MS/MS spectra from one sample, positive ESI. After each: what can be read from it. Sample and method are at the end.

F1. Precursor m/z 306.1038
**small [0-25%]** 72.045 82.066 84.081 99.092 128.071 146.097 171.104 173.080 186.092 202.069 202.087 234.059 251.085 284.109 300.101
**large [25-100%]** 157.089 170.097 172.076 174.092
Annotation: Fragments with one fitting formula: 84.081 C5H10N+, 82.066 C5H8N+, 72.045 C3H6NO+. Observed at 24.6 min.

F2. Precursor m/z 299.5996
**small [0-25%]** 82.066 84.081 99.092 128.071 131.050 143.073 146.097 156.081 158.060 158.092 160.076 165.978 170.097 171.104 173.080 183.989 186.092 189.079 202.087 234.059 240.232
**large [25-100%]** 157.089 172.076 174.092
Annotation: Fragments with one fitting formula: 99.092 C5H11N2+, 84.081 C5H10N+, 82.066 C5H8N+. Observed at 24.6 min.

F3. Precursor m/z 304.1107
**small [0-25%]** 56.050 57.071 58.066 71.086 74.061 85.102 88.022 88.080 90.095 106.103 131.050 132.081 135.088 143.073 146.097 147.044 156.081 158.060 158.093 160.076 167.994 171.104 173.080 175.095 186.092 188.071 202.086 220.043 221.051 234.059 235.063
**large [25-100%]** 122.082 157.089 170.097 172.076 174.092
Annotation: Fragments with one fitting formula: 156.081 C11H10N+, 122.082 C4H12NO3+, 85.102 C6H13+, 74.061 C3H8NO+, 71.086 C5H11+, 57.071 C4H9+. Observed at 24.6 min.

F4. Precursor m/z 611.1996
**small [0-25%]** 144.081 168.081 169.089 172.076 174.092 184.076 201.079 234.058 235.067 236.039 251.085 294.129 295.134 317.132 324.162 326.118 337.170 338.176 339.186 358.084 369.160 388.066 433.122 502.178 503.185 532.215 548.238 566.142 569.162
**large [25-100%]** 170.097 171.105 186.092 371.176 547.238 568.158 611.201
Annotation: Fragments with one fitting formula: 144.081 C10H10N+. Observed at 24.7 min.

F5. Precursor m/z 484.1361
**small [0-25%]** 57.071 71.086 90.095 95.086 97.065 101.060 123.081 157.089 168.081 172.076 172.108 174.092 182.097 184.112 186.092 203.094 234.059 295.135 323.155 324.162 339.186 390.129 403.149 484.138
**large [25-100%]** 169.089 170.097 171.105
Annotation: Ion formula probably C24H26N3O4S2+. Likely class: Naphthalenes. Observed at 24.6 min.
Peak assignments: 57.071 C4H9+; 97.065 C6H9O+; 101.060 C5H9O2+; 123.081 C8H11O+; 157.089 C11H11N+•; 169.089 C12H11N+•; 172.076 C11H10NO+; 186.092 C12H12NO+; 234.059 C12H12NO2S+; 390.129 C22H20N3O2S+ (C2H6O2S lost); 403.149 C24H23N2O2S+ (H3NO2S lost); 484.138 precursor

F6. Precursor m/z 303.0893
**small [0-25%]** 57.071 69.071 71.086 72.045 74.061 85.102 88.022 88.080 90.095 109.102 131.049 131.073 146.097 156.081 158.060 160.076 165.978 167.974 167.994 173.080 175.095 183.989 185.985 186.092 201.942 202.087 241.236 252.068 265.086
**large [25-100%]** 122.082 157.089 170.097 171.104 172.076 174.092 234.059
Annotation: Fragments with one fitting formula: 156.081 C11H10N+, 146.097 C10H12N+, 109.102 C8H13+, 85.102 C6H13+, 74.061 C3H8NO+, 72.045 C3H6NO+, 71.086 C5H11+, 57.071 C4H9+. Candidate ion formulas, none certain: C16H16ClN2O2+ (score 0.23, explains 72%). Observed at 24.6 min.

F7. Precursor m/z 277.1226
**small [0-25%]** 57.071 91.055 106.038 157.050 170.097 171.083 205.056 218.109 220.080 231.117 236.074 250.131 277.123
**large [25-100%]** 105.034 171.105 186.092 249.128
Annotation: Ion formula probably C19H17O2+. Another ion of the same compound would help confirm this. Some main peaks are unassigned, so the spectrum may be mixed. Observed at 24.6 min.

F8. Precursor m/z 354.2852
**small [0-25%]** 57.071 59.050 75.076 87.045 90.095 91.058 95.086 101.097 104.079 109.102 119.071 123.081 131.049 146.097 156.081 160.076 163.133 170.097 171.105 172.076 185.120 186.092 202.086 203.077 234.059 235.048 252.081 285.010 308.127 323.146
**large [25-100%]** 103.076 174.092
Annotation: Ion formula C17H40NO6+; adduct and structure open. This scan alone may not settle the call. Observed at 24.6 min.

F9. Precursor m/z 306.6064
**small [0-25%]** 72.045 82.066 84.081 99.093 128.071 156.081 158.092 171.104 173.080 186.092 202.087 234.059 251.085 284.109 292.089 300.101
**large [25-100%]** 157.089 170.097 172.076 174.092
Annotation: Fragments with one fitting formula: 84.081 C5H10N+, 82.066 C5H8N+. Observed at 24.7 min.

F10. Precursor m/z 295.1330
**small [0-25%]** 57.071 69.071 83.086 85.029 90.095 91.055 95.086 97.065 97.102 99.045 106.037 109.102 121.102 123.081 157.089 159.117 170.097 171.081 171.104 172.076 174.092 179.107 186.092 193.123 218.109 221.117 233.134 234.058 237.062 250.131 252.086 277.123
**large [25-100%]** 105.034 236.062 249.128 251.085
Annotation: Ion C19H19O3+, likely [M+H]+ of C19H18O3; structure open. Observed at 24.6 min.
Peak assignments: 57.071 C4H9+; 83.086 C6H11+; 85.029 C4H5O2+; 91.055 C7H7+; 97.065 C6H9O+; 99.045 C5H7O2+; 105.034 C7H5O+; 109.102 C8H13+; 121.102 C9H13+; 123.081 C8H11O+; 171.081 C12H11O+; 179.107 C11H15O2+; 233.134 C18H17+ (CH2O3 lost); 249.128 C18H17O+ (CH2O2 lost); 277.123 C19H17O2+ (H2O lost)

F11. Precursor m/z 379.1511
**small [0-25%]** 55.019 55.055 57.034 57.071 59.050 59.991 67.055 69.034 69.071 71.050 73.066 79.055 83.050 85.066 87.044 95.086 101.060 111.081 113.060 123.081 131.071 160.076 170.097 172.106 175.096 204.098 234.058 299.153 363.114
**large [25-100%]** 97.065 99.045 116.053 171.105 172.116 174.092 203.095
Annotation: Fragments with one fitting formula: 113.060 C6H9O2+, 111.081 C7H11O+, 101.060 C5H9O2+, 99.045 C5H7O2+, 97.065 C6H9O+, 95.086 C7H11+, 87.044 C4H7O2+, 85.066 C5H9O+, 83.050 C5H7O+, 79.055 C6H7+, 73.066 C4H9O+, 71.050 C4H7O+, 69.071 C5H9+, 69.034 C4H5O+, 67.055 C5H7+, 59.050 C3H7O+, 57.071 C4H9+, 57.034 C3H5O+, 55.055 C4H7+, 55.019 C3H3O+. Candidate ion formulas, none certain: C19H27N2O2S2+ (score 0.25, explains 83%). Observed at 24.6 min.

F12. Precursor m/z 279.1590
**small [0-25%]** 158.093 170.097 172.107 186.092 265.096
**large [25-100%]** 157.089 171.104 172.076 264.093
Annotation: Ion C16H23O4+, likely [M+H]+ of C16H22O4; structure open. Observed at 24.6 min.

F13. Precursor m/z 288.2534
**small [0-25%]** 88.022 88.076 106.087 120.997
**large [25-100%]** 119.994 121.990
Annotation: Ion formula probably C16H34NO3+. Some main peaks are unassigned, so the spectrum may be mixed. Observed at 24.6 min.

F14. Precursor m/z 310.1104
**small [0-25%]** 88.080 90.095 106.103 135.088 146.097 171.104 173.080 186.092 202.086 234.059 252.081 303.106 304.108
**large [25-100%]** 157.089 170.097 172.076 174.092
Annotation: Probably not a sample metabolite as such: calcium adduct ion, CaC15H21NO2Na+. Observed at 24.6 min.

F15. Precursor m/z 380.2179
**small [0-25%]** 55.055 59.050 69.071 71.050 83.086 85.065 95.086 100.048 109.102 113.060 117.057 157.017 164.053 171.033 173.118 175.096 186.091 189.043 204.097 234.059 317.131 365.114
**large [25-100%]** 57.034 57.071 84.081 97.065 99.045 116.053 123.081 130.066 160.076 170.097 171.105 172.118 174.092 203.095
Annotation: Fragments with one fitting formula: 173.118 C9H17O3+, 130.066 C9H8N+, 123.081 C8H11O+, 109.102 C8H13+, 99.045 C5H7O2+, 97.065 C6H9O+, 95.086 C7H11+, 85.065 C5H9O+, 84.081 C5H10N+, 83.086 C6H11+, 71.050 C4H7O+, 69.071 C5H9+, 59.050 C3H7O+, 57.071 C4H9+, 57.034 C3H5O+, 55.055 C4H7+. Candidate ion formulas, none certain: C19H30N3O5+ (score 0.18, explains 81%). Observed at 24.6 min.

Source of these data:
Source given for the study: environmental samples
Study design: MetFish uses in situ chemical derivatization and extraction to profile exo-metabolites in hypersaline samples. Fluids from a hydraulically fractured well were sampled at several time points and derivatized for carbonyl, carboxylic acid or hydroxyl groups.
Method: amino acid targeted analysis
Material: fracking fluid
Study: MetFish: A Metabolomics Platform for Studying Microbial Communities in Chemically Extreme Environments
